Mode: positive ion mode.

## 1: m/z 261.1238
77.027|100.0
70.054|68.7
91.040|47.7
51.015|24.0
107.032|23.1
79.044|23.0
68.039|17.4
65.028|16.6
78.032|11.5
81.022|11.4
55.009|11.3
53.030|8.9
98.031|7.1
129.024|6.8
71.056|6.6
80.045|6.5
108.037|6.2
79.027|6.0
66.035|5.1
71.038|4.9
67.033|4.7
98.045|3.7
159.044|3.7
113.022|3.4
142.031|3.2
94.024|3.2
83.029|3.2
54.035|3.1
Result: Likely formula C14H16N2O3 ([M+H]+, ion C14H17N2O3+). This scan alone may not settle the call. RT = 1.0 min.
Annotated peaks: 66.035 C4H4N+ loss of C10H13NO3; 91.040 C3H7O3+ loss of C11H10N2

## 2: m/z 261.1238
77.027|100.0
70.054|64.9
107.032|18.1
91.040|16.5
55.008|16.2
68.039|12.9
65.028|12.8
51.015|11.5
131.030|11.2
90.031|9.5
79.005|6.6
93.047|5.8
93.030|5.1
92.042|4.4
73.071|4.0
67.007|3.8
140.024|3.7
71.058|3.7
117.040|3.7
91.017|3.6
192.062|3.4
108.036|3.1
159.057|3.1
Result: Ion formula probably C14H17N2O3+. This scan alone may not settle the call. Some main peaks are unassigned, so the spectrum may be mixed. RT = 1.0 min

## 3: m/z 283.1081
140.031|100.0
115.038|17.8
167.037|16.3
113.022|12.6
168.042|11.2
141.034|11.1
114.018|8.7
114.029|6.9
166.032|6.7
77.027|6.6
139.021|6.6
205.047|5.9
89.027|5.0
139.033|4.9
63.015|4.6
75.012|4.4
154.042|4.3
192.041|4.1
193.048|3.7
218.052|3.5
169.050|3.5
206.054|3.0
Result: Composition C16H15N2O3+; not identified further. This scan alone may not settle the call. Some main peaks are unassigned, so the spectrum may be mixed. RT = 1.0 min

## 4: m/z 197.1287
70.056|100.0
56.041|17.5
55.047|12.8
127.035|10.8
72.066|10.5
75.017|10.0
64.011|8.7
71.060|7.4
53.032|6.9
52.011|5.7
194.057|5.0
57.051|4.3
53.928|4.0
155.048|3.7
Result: Composition C10H17N2O2+; not identified further. This scan alone may not settle the call. Some main peaks are unassigned, so the spectrum may be mixed. RT = 1.0 min

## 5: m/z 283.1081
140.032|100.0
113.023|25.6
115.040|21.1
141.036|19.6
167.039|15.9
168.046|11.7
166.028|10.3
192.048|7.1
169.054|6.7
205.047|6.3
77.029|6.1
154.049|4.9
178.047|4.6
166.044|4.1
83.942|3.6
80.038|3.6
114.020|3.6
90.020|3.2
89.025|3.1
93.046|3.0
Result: Composition C16H15N2O3+; not identified further. This scan alone may not settle the call. Some main peaks are unassigned, so the spectrum may be mixed. RT = 1.0 min

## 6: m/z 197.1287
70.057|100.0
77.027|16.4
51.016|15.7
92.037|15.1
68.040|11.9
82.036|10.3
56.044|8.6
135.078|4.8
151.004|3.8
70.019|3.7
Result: Ion formula probably C10H17N2O2+. This scan alone may not settle the call. Some main peaks are unassigned, so the spectrum may be mixed. RT = 1.0 min

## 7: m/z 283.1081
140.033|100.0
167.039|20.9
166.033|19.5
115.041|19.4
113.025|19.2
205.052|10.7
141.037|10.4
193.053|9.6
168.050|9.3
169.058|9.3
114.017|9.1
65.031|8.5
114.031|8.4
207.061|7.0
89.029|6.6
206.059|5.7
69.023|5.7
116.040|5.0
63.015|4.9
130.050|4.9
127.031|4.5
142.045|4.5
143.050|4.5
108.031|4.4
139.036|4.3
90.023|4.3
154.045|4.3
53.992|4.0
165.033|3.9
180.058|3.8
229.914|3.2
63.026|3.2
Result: Likely formula C16H14N2O3 ([M+H]+, ion C16H15N2O3+). This scan alone may not settle the call. RT = 1.0 min.
Annotated peaks: 114.017 C4H4NO3+ loss of C12H11N; 130.050 C5H8NO3+ loss of C11H7N; 140.033 C6H6NO3+ loss of C10H9N; 143.050 C10H7O+ loss of C6H8N2O2; 206.059 C14H8NO+ loss of C2H7NO2

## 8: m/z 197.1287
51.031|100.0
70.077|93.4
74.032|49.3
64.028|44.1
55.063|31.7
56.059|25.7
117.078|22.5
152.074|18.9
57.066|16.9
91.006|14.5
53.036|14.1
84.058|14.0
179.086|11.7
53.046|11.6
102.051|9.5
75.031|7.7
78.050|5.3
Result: Ion formula probably C10H17N2O2+. This scan alone may not settle the call. RT = 1.0 min

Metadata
Sample origin: Antarctic bacteria
MS platform: Agilent QTOF
Treatment: sodium nitroprusside (SNP)
Medium: YES
Title: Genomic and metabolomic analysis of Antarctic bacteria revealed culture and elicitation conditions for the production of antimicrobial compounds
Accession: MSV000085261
